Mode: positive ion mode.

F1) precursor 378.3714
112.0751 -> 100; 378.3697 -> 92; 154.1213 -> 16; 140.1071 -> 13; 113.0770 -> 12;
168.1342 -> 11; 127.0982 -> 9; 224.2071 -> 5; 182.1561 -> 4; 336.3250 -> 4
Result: A weak lead: FA 20:1 amide of piperidine, C25H47NO, [M+H]+. Eluted at 17.6 min.
Annotated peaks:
  112.0751: C6H10NO+
  140.1071: C8H14NO+
  154.1213: C9H16NO+
  378.3697: precursor

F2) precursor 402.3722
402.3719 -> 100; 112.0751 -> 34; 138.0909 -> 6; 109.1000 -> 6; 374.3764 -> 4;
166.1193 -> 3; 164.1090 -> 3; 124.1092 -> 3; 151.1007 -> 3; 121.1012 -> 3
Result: A weak lead: FA 22:3 amide of piperidine, C27H47NO, [M+H]+. Eluted at 17.8 min.
Annotated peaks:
  109.1000: C8H13+
  112.0751: C6H10NO+
  121.1012: C9H13+
  138.0909: C8H12NO+
  374.3764: C26H48N+ (loss of CO)
  402.3719: precursor

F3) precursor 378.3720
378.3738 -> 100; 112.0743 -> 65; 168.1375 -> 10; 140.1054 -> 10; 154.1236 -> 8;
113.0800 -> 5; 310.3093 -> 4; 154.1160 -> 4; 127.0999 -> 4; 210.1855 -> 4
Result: Candidate ion formulas, none certain: C25H48NO+ 0.79. If right, neutral C25H47NO, [M+H]+. Under C25H48NO+: main product ions: 310.3093 C20H40NO+, 210.1855 C13H24NO+, 168.1375 C10H18NO+, 140.1054 C8H14NO+, 112.0743 C6H10NO+. Eluted at 17.7 min.

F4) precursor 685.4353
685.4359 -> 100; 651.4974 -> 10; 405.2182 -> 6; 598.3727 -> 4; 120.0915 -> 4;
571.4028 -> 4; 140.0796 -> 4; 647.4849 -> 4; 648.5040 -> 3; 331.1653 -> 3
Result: Tentative composition C42H63NaO4P+. Another ion of the same compound would help confirm this. Eluted at 17.4 min.

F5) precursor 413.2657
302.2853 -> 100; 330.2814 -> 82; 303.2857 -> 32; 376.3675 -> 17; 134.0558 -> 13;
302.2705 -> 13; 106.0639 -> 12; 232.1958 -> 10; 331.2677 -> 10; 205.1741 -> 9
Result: Not annotated. Eluted at 17.8 min.

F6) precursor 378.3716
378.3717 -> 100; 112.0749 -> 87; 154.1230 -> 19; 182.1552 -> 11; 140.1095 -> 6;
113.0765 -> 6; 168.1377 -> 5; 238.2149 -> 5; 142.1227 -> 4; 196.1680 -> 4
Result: A weak lead: FA 20:1 amide of piperidine, C25H47NO, [M+H]+. Eluted at 17.6 min.
Annotated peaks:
  112.0749: C6H10NO+
  142.1227: C8H16NO+
  154.1230: C9H16NO+
  168.1377: C10H18NO+
  196.1680: C12H22NO+
  238.2149: C15H28NO+
  378.3717: precursor

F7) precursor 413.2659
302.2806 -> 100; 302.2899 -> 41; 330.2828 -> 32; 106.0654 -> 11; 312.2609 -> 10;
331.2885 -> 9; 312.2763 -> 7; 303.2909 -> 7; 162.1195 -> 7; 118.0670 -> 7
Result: Low-mass fragments fit 106.0654 C7H8N+. Eluted at 17.8 min.

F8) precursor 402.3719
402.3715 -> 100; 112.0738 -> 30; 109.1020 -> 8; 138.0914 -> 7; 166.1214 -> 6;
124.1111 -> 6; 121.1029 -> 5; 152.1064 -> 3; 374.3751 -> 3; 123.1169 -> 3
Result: A weak lead: FA 22:3 amide of piperidine, C27H47NO, [M+H]+. Eluted at 17.8 min.
Annotated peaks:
  112.0738: C6H10NO+
  123.1169: C9H15+
  124.1111: C8H14N+
  138.0914: C8H12NO+
  152.1064: C9H14NO+
  166.1214: C10H16NO+
  374.3751: C26H48N+ (loss of CO)
  402.3715: precursor

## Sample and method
Instrument: Xevo G2 Q-Tof
Preparation in this study: Plant material extracted with MeOH by sonication for 3 h, dissolved at 2 mg/mL. UPLC BEH C18, water/MeCN with 0.1% formic acid, 5-95% B gradient; Xevo G2 Q-TOF ESI, DDA.
Extract: methanol extract
Method: positive ion mode, Xevo G2 Q-TOF, C18 LC-MS/MS
Material: plant
Project: LC-MS/MS data from 337 Medicinal Plants listed in Korean Pharmacopeia
